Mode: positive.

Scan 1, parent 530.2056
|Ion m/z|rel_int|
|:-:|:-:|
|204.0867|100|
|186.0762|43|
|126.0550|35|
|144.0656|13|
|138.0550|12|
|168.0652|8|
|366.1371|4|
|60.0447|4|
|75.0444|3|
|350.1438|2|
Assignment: Likely formula C20H35NO15 ([M+H]+, ion C20H36NO15+). Likely class: Organooxygen compounds. Confidence 0.96. tR 2.1 min.
Peak assignments: 204.0867 = C8H14NO5+; 186.0762 = C8H12NO4+; 168.0652 = C8H10NO3+; 144.0656 = C6H10NO3+; 138.0550 = C7H8NO2+; 126.0550 = C6H8NO2+; 60.0447 = C2H6NO+
Chance of each structure for C20H35NO15 [M+H]+: 0.21 Glycan A-Trisaccharide, CC(=O)NC1C(OC2C(O)C(CO)OC(O)C2OC2OC(C)C(O)C(O)C2O)OC(CO)C(O)C1O; 0.10 globo-H, CC(=O)NC1C(O)OC(CO)C(O)C1OC1OC(CO)C(O)C(O)C1OC1OC(C)C(O)C(O)C1O; 0.05 Glycan Le-X Trisaccharide, CC(=O)NC1C(O)OC(CO)C(OC2OC(CO)C(O)C(O)C2O)C1OC1OC(C)C(O)C(O)C1O; 0.04 Glycan Le-A Trisaccharide, CC(=O)NC1C(O)OC(CO)C(OC2OC(C)C(O)C(O)C2O)C1OC1OC(CO)C(O)C(O)C1O; 0.60 something else

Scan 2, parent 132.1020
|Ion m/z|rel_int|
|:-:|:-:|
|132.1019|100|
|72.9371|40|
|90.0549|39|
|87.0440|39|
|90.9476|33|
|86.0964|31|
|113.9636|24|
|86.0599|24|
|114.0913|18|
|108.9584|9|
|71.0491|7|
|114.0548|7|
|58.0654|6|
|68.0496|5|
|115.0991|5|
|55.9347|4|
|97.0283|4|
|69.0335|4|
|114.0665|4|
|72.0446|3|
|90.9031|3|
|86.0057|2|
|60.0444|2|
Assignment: Likely formula C6H13NO2 ([M+H]+, ion C6H14NO2+). A better scan would help confirm this. Confidence 0.79. tR 2.1 min.
Peak assignments: 132.1019 = C6H14NO2+ (precursor); 114.0913 = C6H12NO+ (H2O lost); 90.0549 = C3H8NO2+ (C3H6 lost); 87.0440 = C4H7O2+ (C2H7N lost); 86.0964 = C5H12N+ (CH2O2 lost); 86.0599 = C4H8NO+ (C2H6O lost); 72.0446 = C3H6NO+ (C3H8O lost); 71.0491 = C4H7O+ (C2H7NO lost); 69.0335 = C4H5O+ (C2H9NO lost); 68.0496 = C4H6N+ (C2H8O2 lost); 60.0444 = C2H6NO+ (C4H8O lost); 58.0654 = C3H8N+ (C3H6O2 lost)

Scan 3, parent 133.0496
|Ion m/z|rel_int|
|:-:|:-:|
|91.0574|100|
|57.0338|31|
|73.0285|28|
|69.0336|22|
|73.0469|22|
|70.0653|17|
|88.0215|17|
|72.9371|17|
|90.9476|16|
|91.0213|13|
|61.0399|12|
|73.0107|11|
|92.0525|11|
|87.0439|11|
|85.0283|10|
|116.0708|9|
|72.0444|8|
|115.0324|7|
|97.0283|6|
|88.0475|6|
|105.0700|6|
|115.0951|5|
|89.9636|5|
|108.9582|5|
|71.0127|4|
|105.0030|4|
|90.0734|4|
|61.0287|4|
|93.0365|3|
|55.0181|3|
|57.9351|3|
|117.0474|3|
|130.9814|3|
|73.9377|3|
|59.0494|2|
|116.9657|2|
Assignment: Neutral losses: CH2O2 to 87.0439, C2H4O2 to 73.0285, CH2O2 + H2O to 69.0336. Fragments with one fitting formula: 87.0439 C4H7O2+, 85.0283 C4H5O2+, 73.0285 C3H5O2+, 72.0444 C3H6NO+, 70.0653 C4H8N+, 69.0336 C4H5O+, 57.0338 C3H5O+. Possible markers: 70.0653 (proline immonium). No confident formula. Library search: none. tR 2.1 min.

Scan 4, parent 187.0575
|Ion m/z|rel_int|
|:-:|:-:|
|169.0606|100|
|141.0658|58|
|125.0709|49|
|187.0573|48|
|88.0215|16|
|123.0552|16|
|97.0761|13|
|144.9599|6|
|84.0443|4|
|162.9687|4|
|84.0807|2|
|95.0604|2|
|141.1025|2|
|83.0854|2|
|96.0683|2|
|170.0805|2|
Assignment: Fragments with one fitting formula: 141.0658 C6H9N2O2+, 123.0552 C6H7N2O+. No confident formula. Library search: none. tR 2.2 min.

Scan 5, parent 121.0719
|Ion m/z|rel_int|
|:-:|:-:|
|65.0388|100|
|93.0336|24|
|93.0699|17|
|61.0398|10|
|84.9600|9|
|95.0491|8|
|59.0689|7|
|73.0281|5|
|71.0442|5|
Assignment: Best ion formula, uncertain: C2H9N4O2+. This ion alone may not settle the call. Much of the strong signal is not assigned to this ion. tR 2.0 min.

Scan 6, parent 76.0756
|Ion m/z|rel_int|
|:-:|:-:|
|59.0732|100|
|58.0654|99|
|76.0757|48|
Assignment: [M+H]+ of C3H9NO; best candidate, uncertain: Trimethylamine N-oxide, C[N+](C)(C)[O-]. Likely class: Organonitrogen compounds. Confidence 0.64. tR 2.0 min.
Peak assignments: 76.0757 = C3H10NO+ (precursor); 58.0654 = C3H8N+ (H2O lost)
Chance of each structure for C3H9NO [M+H]+: 0.64 Trimethylamine N-oxide, C[N+](C)(C)[O-]; 0.36 something else

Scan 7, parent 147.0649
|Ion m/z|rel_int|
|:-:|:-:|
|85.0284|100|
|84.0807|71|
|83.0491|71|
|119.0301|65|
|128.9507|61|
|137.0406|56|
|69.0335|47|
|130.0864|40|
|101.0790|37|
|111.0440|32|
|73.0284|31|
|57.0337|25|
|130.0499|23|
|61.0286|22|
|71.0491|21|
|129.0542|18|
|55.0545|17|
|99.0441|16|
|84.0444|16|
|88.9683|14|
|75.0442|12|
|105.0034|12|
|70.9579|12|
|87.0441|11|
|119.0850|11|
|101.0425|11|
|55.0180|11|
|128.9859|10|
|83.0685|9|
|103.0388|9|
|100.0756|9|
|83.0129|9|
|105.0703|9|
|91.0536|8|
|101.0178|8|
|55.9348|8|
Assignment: Neutral losses: H2O to 129.0542, 2 H2O to 111.0440, C2H4O2 to 87.0441, CH2O2 + H2O to 83.0491. Fragments with one fitting formula: 129.0542 C6H9O3+, 103.0388 C4H7O3+, 99.0441 C5H7O2+, 87.0441 C4H7O2+, 85.0284 C4H5O2+, 84.0807 C5H10N+, 84.0444 C4H6NO+, 83.0491 C5H7O+, 75.0442 C3H7O2+, 73.0284 C3H5O2+, 71.0491 C4H7O+, 69.0335 C4H5O+, 61.0286 C2H5O2+, 57.0337 C3H5O+, 55.0545 C4H7+, 55.0180 C3H3O+. Possible markers: 84.0807 (lysine or pipecolate immonium), 84.0444 (glutamate or glutamine fragment). No confident formula. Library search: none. tR 2.1 min.

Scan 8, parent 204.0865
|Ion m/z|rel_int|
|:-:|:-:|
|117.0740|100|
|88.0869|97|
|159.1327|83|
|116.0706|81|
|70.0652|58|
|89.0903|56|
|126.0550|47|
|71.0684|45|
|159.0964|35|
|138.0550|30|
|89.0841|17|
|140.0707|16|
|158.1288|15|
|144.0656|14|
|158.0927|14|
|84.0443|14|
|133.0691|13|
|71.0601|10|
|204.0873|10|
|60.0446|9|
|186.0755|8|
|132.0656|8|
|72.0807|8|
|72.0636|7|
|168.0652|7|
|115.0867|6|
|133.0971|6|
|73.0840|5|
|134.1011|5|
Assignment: Best ion formula, uncertain: C8H14NO5+. tR 1.9 min.

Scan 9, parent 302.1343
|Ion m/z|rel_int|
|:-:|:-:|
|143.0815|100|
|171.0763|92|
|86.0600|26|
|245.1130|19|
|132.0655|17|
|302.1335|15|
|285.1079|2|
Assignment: [M+H]+ of C12H19N3O6; probably NCC(=O)N1CC(O)CC1C(=O)N1CC(O)CC1C(=O)O or a near isomer. Likely class: Carboxylic acids and derivatives. Confidence 0.72. tR 1.9 min.
Peak assignments: 302.1335 = C12H20N3O6+ (precursor); 245.1130 = C10H17N2O5+ (C2H3NO lost); 171.0763 = C7H11N2O3+; 143.0815 = C6H11N2O2+; 132.0655 = C5H10NO3+; 86.0600 = C4H8NO+
Chance of each structure for C12H19N3O6 [M+H]+: 0.72 NCC(=O)N1CC(O)CC1C(=O)N1CC(O)CC1C(=O)O; 0.03 NCC(=O)N1CC(O)CC1C(=O)N1CCC(O)C1C(=O)O; 0.25 something else

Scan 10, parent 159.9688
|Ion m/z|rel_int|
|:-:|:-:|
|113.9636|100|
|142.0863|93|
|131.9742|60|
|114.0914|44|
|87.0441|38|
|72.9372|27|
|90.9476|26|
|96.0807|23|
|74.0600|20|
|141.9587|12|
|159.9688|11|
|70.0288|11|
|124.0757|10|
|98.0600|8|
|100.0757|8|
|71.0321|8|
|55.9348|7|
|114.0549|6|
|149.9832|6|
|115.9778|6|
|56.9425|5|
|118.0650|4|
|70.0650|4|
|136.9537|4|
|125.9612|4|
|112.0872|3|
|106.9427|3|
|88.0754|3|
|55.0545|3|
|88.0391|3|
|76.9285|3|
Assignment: Likely iron adduct ion: FeC3H6NO3+. Confidence 0.97. tR 2.0 min.

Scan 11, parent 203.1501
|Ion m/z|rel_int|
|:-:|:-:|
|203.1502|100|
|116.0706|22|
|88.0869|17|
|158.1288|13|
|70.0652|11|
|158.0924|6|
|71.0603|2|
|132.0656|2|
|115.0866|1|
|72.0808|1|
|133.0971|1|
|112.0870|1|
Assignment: [M+H]+ of C8H18N4O2; best candidate, uncertain: Symmetric dimethylarginine, CN=C(NC)NCCCC(N)C(=O)O. Likely class: Carboxylic acids and derivatives. Confidence 0.53. tR 1.9 min.
Peak assignments: 203.1502 = C8H19N4O2+ (precursor); 158.1288 = C7H16N3O+ (CH3NO lost); 158.0924 = C6H12N3O2+ (C2H7N lost); 133.0971 = C5H13N2O2+ (C3H6N2 lost); 116.0706 = C5H10NO2+ (C3H9N3 lost); 115.0866 = C5H11N2O+ (C3H8N2O lost); 88.0869 = C3H10N3+; 72.0808 = C4H10N+; 71.0603 = C3H7N2+; 70.0652 = C4H8N+
Chance of each structure for C8H18N4O2 [M+H]+: 0.53 Symmetric dimethylarginine, CN=C(NC)NCCCC(N)C(=O)O; 0.12 N,N-dimethylarginine, [H]N=C(NCCCC(N)C(=O)O)N(C)C; 0.35 something else

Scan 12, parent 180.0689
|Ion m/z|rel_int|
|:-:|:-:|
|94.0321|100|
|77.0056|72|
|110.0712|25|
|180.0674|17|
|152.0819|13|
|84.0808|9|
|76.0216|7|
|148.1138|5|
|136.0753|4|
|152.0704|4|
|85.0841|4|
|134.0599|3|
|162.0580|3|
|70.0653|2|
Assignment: Formula candidates: C6H14NO3S+ (61% of fragment height). The first would be C6H13NO3S as [M+H]+. If C6H14NO3S+: peaks explained: 94.0321 C2H8NOS+, 84.0808 C5H10N+, 77.0056 C2H5OS+, 76.0216 C2H6NS+. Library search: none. tR 2.2 min.

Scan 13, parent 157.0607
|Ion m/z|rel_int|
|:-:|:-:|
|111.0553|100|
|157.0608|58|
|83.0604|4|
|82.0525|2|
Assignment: [M+H]+ of C6H8N2O3, probably O=C(O)C(O)Cc1c[nH]cn1. Likely class: Azoles. Confidence 0.80. tR 1.9 min.
Peak assignments: 157.0608 = C6H9N2O3+ (precursor); 111.0553 = C5H7N2O+ (CH2O2 lost); 83.0604 = C4H7N2+ (C2H2O3 lost)
Chance of each structure for C6H8N2O3 [M+H]+: 0.80 O=C(O)C(O)Cc1c[nH]cn1; 0.20 something else

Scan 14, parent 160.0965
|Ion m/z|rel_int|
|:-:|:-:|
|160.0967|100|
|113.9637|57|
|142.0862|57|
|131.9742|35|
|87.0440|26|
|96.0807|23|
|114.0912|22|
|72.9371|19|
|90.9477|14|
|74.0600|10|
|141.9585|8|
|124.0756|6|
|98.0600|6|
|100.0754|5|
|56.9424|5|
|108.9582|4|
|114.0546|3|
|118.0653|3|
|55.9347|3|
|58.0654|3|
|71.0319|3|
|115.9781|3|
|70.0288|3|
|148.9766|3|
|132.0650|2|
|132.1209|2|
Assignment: Ion formula C7H14NO3+; adduct and structure open. A better scan would help confirm this. Confidence 0.97. tR 2.0 min.
Peak assignments: 160.0967 = C7H14NO3+ (precursor); 142.0862 = C7H12NO2+ (H2O lost); 124.0756 = C7H10NO+ (2 H2O lost); 114.0912 = C6H12NO+ (CH2O2 lost); 114.0546 = C5H8NO2+ (C2H6O lost); 100.0754 = C5H10NO+ (C2H4O2 lost); 98.0600 = C5H8NO+ (C2H6O2 lost); 96.0807 = C6H10N+ (CH2O2 + H2O lost); 87.0440 = C4H7O2+ (C3H7NO lost); 74.0600 = C3H8NO+ (C4H6O2 lost); 70.0288 = C3H4NO+ (C4H10O2 lost); 58.0654 = C3H8N+

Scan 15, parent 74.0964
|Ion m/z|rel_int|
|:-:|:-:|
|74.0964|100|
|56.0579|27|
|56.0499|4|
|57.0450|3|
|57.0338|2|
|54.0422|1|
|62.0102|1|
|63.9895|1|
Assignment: Ion formula C4H12N+; adduct and structure open. tR 2.0 min.

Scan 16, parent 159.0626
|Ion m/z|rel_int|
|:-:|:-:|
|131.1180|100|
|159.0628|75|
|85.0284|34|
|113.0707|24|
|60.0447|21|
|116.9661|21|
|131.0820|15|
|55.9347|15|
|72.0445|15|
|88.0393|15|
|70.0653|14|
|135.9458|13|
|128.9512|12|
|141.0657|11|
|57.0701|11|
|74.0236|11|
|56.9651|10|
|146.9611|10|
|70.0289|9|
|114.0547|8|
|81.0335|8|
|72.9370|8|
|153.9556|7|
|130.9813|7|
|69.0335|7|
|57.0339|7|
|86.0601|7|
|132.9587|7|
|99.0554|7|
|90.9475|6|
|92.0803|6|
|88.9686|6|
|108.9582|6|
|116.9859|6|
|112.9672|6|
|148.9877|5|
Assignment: Fragments with one fitting formula: 114.0547 C5H8NO2+, 113.0707 C5H9N2O+, 99.0554 C4H7N2O+, 88.0393 C3H6NO2+, 86.0601 C4H8NO+, 85.0284 C4H5O2+, 57.0701 C4H9+. No confident formula. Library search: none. tR 2.2 min.

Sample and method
Source: Homo sapiens
Preparation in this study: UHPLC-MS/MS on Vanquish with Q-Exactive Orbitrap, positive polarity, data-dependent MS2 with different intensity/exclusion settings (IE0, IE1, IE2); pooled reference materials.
Treatment: nonsmokers
Method: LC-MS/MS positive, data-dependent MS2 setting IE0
Material: urine
Project: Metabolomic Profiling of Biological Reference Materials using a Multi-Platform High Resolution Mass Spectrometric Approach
Keywords: Metabolomics, Biofluid
